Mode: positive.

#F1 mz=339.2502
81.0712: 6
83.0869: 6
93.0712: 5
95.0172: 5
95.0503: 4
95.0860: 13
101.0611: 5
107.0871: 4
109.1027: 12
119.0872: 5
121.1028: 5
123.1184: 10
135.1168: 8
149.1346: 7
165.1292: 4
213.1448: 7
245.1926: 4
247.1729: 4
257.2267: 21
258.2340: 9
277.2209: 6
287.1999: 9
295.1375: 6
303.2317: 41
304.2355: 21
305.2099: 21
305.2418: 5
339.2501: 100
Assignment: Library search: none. No formula scored well. Low-mass fragments fit 135.1168 C10H15+, 95.0860 C7H11+. Retention time: 5.0 min.

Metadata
Acquired on: Q Exactive
Preparation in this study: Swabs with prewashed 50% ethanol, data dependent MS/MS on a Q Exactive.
Sample: run type: pooled QC
Dataset: MS Group 4 Person 4.1 through 4.4
Accession: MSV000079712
